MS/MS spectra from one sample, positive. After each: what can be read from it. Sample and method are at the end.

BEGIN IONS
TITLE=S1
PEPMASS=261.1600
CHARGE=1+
229.1337 999 C14H17N2O+ (loss of CH4O)
261.1599 814 C15H21N2O2+ (precursor)
201.1392 314 C13H17N2+ (loss of C2H4O2)
99.0445 145 C5H7O2+ (loss of C10H14N2)
244.0971 110
100.0480 94
217.8176 70
243.1115 53
173.0965 53 C12H13O+ (loss of C3H8N2O)
159.0809 53 C11H11O+ (loss of C4H10N2O)
201.0910 52 C13H13O2+ (loss of C2H8N2)
187.1118 51 C13H15O+ (loss of C2H6N2O)
145.1012 50 C11H13+ (loss of C4H8N2O2)
215.1074 44 C14H15O2+ (loss of CH6N2)
119.0858 37
205.0861 36
159.1169 35
145.0651 34
229.0957 30
105.0704 30
173.0589 30
161.0956 29
200.1312 29
131.0857 28
174.0912 27
175.1242 27
157.1024 27
174.1157 26
END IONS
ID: Tentative composition C15H21N2O2+. (p = 0.84). RT 2.8 min.

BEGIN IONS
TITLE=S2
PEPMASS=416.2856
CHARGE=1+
89.0603 999 C4H9O2+
133.0861 570 C6H13O3+
74.0971 162
177.1121 144 C8H17O4+
371.2277 72 C16H35O9+ (loss of C2H7N)
87.0448 50 C4H7O2+
107.0708 25
138.0552 24
84.0450 22
END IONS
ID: Ion C18H42NO9+, likely [M+NH4]+ of C18H38O9; structure open. Likely class: Organooxygen compounds. (p = 0.81). RT 2.8 min.
Structure candidates for C18H38O9 [M+NH4]+, most likely first: 3,6,9,12,15,18,21,24-octaoxahexacosan-1-ol, CCOCCOCCOCCOCCOCCOCCOCCOCCO, p=41%; none of these, p=59%

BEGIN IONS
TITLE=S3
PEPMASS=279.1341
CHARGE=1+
72.0814 999 C4H10N+
279.1339 948 C14H19N2O4+ (precursor)
261.1239 448 C14H17N2O3+ (loss of H2O)
247.1079 255 C13H15N2O3+ (loss of CH4O)
247.1386 180
219.1392 114
151.0753 106 C9H11O2+ (loss of C5H8N2O2)
233.1278 92
105.0702 91 C8H9+ (loss of C6H10N2O4)
251.1386 77 C13H19N2O3+ (loss of CO)
145.1012 73 C11H13+ (loss of C3H6N2O4)
262.1084 69 C14H16NO4+ (loss of NH3)
159.0805 68 C11H11O+ (loss of C3H8N2O3)
219.1151 63
147.0805 62 C10H11O+ (loss of C4H8N2O3)
161.0969 59 C11H13O+ (loss of C3H6N2O3)
203.1180 59 C12H15N2O+ (loss of C2H4O3)
261.1569 57
145.0648 56 C10H9O+ (loss of C4H10N2O3)
124.0757 56 C7H10NO+ (loss of C7H9NO3)
260.9524 52
234.1128 51 C13H16NO3+ (loss of CH3NO)
163.0753 51 C10H11O2+ (loss of C4H8N2O2)
173.0959 51 C12H13O+ (loss of C2H6N2O3)
175.0747 49 C11H11O2+ (loss of C3H8N2O2)
147.1171 45 C11H15+ (loss of C3H4N2O4)
133.1014 45 C10H13+ (loss of C4H6N2O4)
135.0805 44 C9H11O+ (loss of C5H8N2O3)
END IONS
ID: Tentative composition C14H19N2O4+. A better scan would help confirm this. (p = 0.80). RT 2.8 min.

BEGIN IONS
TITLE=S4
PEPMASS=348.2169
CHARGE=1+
348.2193 999 C20H30NO4+ (precursor)
316.1386 290
207.0653 136 C11H11O4+ (loss of C9H19N)
85.0290 103 C4H5O2+
86.0605 100 C4H8NO+
130.0868 98 C6H12NO2+
88.0763 94 C4H10NO+
284.1140 77
224.0918 73 C11H14NO4+ (loss of C9H16)
69.0341 67 C4H5O+
74.0971 66 C4H12N+
98.0607 66 C5H8NO+
176.1433 59 C12H18N+ (loss of C8H12O4)
60.0451 59 C2H6NO+
155.0338 48 C7H7O4+ (loss of C13H23N)
124.1121 45 C8H14N+
179.0697 41 C10H11O3+ (loss of C10H19NO)
147.0438 37 C9H7O2+
95.0494 36 C6H7O+
250.1805 36 C15H24NO2+ (loss of C5H6O2)
99.0440 33 C5H7O2+
225.0752 33
165.0552 31 C9H9O3+ (loss of C11H21NO)
121.0285 30 C7H5O2+
139.0387 29 C7H7O3+
70.0656 28 C4H8N+
206.0811 26 C11H12NO3+ (loss of C9H18O)
97.0286 26 C5H5O2+
END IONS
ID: Ion C20H30NO4+, likely [M+H]+ of C20H29NO4; structure open. (p = 0.73). RT 2.8 min.

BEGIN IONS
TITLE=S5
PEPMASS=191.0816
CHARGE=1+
191.0821 999 C10H11N2O2+ (precursor)
147.0554 872 C8H7N2O+ (loss of C2H4O)
173.0713 451 C10H9N2O+ (loss of H2O)
167.9771 123
139.9823 102
116.9665 64
131.0859 52
163.0883 50
145.1012 46
163.0730 36
145.0648 30
105.0698 27
117.0700 26
135.0805 25
163.1120 23
154.9694 23
80.9453 22
173.0973 20
149.0965 20
121.0649 20
107.0856 19
119.0858 19
END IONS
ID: Ion C10H11N2O2+, likely [M+H]+ of C10H10N2O2; structure open. (p = 0.88). RT 2.8 min.
Structure candidates for C10H10N2O2 [M+H]+, most likely first: 3-(2-Hydroxyethyl)quinazolin-4(3H)-one, O=c1c2ccccc2ncn1CCO, p=10%; 2-[(1S)-1-hydroxyethyl]-1H-quinazolin-4-one, CC(O)c1nc(O)c2ccccc2n1, p=5%; none of these, p=85%

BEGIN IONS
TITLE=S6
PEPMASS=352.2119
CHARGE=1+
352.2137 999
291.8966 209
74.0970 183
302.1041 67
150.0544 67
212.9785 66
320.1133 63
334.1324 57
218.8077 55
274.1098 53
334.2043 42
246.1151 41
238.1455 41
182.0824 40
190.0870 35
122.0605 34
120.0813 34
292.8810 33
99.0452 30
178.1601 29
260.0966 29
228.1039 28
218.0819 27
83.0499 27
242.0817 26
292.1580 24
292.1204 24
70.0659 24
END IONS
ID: Tentative composition C19H30NO5+. RT 2.9 min.

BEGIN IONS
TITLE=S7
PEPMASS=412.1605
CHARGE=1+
74.0970 999 C4H12N+
348.1094 188 C17H18NO7+ (loss of C2H8O2)
57.0705 96 C4H9+
86.0970 43 C5H12N+
350.1263 43
333.0882 41
70.0656 37
127.0392 34
136.0762 32
303.3252 30
101.0602 29
260.0938 29
164.0711 29
152.0705 28
95.0500 28
334.1320 27
125.0588 27
83.0495 25
102.0553 25
290.0977 24
197.0445 24
113.0599 24
110.0601 23
END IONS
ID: Tentative composition C19H26NO9+. This ion alone may not settle the call. (p = 0.78). RT 2.9 min.

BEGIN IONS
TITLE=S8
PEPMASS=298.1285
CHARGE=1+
224.1642 999
206.0816 616 C11H12NO3+ (loss of C3H8O3)
280.1661 510
220.0962 489 C12H14NO3+ (loss of C2H6O3)
266.1489 421
284.0763 379
184.1077 365
280.1176 351 C14H18NO5+ (loss of H2O)
298.1329 310
166.1595 308 C11H20N+ (loss of C3O6)
74.0968 297 C4H12N+
238.1084 292 C12H16NO4+ (loss of C2H4O2)
84.0811 287 C5H10N+
170.0925 264
162.0912 260 C10H12NO+ (loss of C4H8O5)
138.0658 254
192.1010 248
248.0923 232 C13H14NO4+ (loss of CH6O2)
252.1241 209 C13H18NO4+ (loss of CH2O2)
262.1066 207
206.1170 202 C12H16NO2+ (loss of C2H4O4)
178.0857 202 C10H12NO2+ (loss of C4H8O4)
266.0674 196
280.0827 190
266.1018 179 C13H16NO5+ (loss of CH4O)
119.0858 177 C9H11+ (loss of C5H9NO6)
98.0605 169 C5H8NO+
248.1382 164
END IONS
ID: Tentative composition C14H20NO6+. (p = 0.72). RT 2.9 min.

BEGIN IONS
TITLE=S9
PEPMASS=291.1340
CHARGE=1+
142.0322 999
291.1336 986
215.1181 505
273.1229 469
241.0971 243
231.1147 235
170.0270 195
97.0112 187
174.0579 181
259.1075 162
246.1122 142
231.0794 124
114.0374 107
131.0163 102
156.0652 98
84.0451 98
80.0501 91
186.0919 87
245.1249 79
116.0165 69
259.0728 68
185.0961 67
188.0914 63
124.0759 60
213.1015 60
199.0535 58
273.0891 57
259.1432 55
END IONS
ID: Tentative composition C15H19N2O4+. RT 2.9 min.

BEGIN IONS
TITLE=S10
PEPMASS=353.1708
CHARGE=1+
353.1705 999 C17H25N2O6+ (precursor)
321.1445 566 C16H21N2O5+ (loss of CH4O)
303.1339 476 C16H19N2O4+ (loss of CH6O2)
335.1626 166
321.1063 124
289.1146 124
293.1112 104
335.1192 100
74.0969 90 C4H12N+
308.1495 81 C16H22NO5+ (loss of CH3NO)
275.1382 81
187.0750 76 C12H11O2+ (loss of C5H14N2O4)
303.0973 73
69.0341 73 C4H5O+
261.1217 72
293.1504 71 C15H21N2O4+ (loss of C2H4O2)
276.1227 70 C15H18NO4+ (loss of C2H7NO2)
205.0862 64 C12H13O3+ (loss of C5H12N2O3)
204.1023 64 C12H14NO2+ (loss of C5H11NO4)
201.0913 61 C13H13O2+ (loss of C4H12N2O4)
187.1113 60 C13H15O+ (loss of C4H10N2O5)
111.0441 60 C6H7O2+
243.1068 59
193.0973 59 C10H13N2O2+ (loss of C7H12O4)
145.1017 59 C11H13+
110.0603 58 C6H8NO+
198.0749 58
307.1243 57
END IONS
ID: Tentative composition C17H25N2O6+. (p = 0.72). RT 2.9 min.

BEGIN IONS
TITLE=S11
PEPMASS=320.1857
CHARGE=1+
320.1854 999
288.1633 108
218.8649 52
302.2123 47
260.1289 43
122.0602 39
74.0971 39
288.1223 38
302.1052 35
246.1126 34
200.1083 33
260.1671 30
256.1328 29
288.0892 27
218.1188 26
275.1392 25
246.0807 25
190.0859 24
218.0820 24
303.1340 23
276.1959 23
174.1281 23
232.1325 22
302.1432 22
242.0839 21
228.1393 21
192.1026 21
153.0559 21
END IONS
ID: Ion C18H26NO4+, likely [M+H]+ of C18H25NO4; structure open. RT 2.9 min.

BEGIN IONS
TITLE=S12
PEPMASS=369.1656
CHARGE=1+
74.0969 999 C4H12N+
369.1614 763
337.1403 519 C16H21N2O6+ (loss of CH4O)
351.1566 501 C17H23N2O6+ (loss of H2O)
309.1453 449 C15H21N2O5+ (loss of C2H4O2)
175.0755 404 C11H11O2+ (loss of C6H14N2O5)
351.1136 397
231.1003 391
305.1061 389
201.0916 384 C13H13O2+ (loss of C4H12N2O5)
110.0606 378 C6H8NO+
83.0501 369 C5H7O+
205.0865 365 C12H13O3+ (loss of C5H12N2O4)
203.0708 364 C12H11O3+ (loss of C5H14N2O4)
263.0955 361
123.0449 358 C7H7O2+
159.0808 356 C11H11O+
337.0980 353
97.0654 352 C6H9O+
145.1011 348 C11H13+
229.0865 346 C14H13O3+ (loss of C3H12N2O4)
157.1014 342 C12H13+
164.0704 341 C9H10NO2+
199.0761 333 C13H11O2+ (loss of C4H14N2O5)
147.0805 331 C10H11O+
182.0814 326 C9H12NO3+ (loss of C8H13NO4)
137.0601 322 C8H9O2+
173.0974 320
END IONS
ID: Tentative composition C17H25N2O7+. (p = 0.81). RT 2.9 min.

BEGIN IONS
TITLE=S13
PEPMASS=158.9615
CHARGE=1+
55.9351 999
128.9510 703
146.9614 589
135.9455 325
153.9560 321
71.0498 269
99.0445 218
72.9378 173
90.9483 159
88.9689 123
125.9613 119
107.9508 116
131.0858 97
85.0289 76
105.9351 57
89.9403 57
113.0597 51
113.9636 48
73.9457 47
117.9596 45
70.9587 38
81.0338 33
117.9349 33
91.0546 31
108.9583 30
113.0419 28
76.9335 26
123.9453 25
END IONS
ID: Likely inorganic or metal-containing ion. (p = 0.80). RT 2.9 min.

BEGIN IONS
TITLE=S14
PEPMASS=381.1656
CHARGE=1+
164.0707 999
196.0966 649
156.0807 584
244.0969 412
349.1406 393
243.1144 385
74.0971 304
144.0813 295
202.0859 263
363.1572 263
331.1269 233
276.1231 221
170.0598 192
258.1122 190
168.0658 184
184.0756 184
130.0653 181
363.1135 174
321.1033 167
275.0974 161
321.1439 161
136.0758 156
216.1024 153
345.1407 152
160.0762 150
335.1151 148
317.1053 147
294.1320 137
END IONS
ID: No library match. Candidate ion formulas, none certain: C18H25N2O7+ (64% of fragment height). The first would be C18H24N2O7 as [M+H]+. Under C18H25N2O7+: fragment formulas: 349.1406 C17H21N2O6+, 276.1231 C15H18NO4+, 258.1122 C15H16NO3+, 244.0969 C14H14NO3+, 216.1024 C13H14NO2+, 202.0859 C12H12NO2+, 196.0966 C10H14NO3+, 184.0756 C12H10NO+, 170.0598 C11H8NO+, 168.0658 C8H10NO3+, 164.0707 C9H10NO2+, 160.0762 C10H10NO+, 156.0807 C11H10N+, 144.0813 C10H10N+, 136.0758 C8H10NO+, 130.0653 C9H8N+, 74.0971 C4H12N+. Neutral losses: CH4O to 349.1406, C2H4O2 to 321.1439. RT 2.9 min.

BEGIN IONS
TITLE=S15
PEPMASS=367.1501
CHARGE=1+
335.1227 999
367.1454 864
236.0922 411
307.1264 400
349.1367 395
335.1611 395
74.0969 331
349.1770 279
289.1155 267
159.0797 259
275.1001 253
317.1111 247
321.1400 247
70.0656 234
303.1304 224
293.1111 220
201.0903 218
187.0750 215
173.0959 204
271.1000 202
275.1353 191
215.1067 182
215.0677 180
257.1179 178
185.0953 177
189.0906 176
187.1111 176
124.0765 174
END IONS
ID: Tentative composition C17H23N2O7+. RT 2.9 min.

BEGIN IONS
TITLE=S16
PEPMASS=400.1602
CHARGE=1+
74.0971 999 C4H12N+
102.0553 94 C4H8NO2+
159.0806 81 C11H11O+
189.0916 81 C12H13O2+
161.0963 75 C11H13O+
259.0969 75 C15H15O4+ (loss of C3H11NO5)
57.0706 72 C4H9+
111.0443 71 C6H7O2+
215.1064 71 C14H15O2+ (loss of C4H11NO7)
83.0498 68 C5H7O+
136.0760 63 C8H10NO+
273.1101 60
187.1130 58 C13H15O+
84.0814 57 C5H10N+
101.0600 53 C5H9O2+
337.1284 53 C17H21O7+ (loss of CH5NO2)
231.1034 51
291.0864 51 C15H15O6+ (loss of C3H11NO3)
110.0600 51 C6H8NO+
185.0957 50 C13H13O+
121.0659 50 C8H9O+
112.0399 49 C5H6NO2+
102.9421 49
113.0598 49 C6H9O2+
272.2362 49
107.0861 49 C8H11+
138.0553 48 C7H8NO2+
135.0812 48 C9H11O+
END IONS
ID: Tentative composition C18H26NO9+. (p = 0.81). RT 3.0 min.

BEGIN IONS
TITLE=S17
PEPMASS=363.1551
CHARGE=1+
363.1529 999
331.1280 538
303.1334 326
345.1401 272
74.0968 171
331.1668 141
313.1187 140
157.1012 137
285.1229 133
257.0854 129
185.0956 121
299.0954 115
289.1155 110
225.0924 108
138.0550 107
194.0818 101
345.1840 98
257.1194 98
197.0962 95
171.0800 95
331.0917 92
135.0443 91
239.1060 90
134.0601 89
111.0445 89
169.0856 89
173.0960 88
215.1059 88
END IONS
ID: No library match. No formula scored well. Neutral losses: C2H4O2 to 303.1334. Low-mass fragments fit 173.0960 C12H13O+, 157.1012 C12H13+, 138.0550 C7H8NO2+, 111.0445 C6H7O2+, 74.0968 C4H12N+. RT 3.0 min.

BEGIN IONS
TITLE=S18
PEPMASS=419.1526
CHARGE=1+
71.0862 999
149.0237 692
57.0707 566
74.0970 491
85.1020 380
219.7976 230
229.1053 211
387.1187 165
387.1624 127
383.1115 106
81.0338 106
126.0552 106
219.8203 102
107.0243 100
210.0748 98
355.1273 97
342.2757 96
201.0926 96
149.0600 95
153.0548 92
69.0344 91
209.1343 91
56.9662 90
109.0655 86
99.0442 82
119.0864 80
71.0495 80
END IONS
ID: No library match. No formula scored well. Low-mass fragments fit 153.0548 C8H9O3+, 126.0552 C6H8NO2+, 99.0442 C5H7O2+, 81.0338 C5H5O+, 74.0970 C4H12N+, 71.0495 C4H7O+. RT 3.0 min.

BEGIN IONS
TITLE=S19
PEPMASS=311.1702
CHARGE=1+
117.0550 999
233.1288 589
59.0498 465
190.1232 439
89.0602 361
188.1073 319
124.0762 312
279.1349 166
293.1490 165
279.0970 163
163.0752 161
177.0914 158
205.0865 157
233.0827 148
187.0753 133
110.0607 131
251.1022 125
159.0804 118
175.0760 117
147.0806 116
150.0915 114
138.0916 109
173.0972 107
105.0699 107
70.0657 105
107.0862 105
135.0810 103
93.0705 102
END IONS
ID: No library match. No formula scored well. Low-mass fragments fit 150.0915 C9H12NO+, 138.0916 C8H12NO+, 124.0762 C7H10NO+, 117.0550 C5H9O3+, 110.0607 C6H8NO+, 107.0862 C8H11+, 105.0699 C8H9+, 93.0705 C7H9+, 89.0602 C4H9O2+, 70.0657 C4H8N+. Often a marker: 89.0602 (polyethylene glycol unit); isomers are possible. RT 3.0 min.

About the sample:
Source given for the study: environmental samples
Mass spectrometer: Q Exactive HF
Preparation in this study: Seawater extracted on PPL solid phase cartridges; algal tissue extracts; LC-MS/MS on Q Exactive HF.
Material: seawater dissolved organic matter
Setting: kelp forest site 1
Extract: PPL solid phase extraction
Water position: Mid_water
Data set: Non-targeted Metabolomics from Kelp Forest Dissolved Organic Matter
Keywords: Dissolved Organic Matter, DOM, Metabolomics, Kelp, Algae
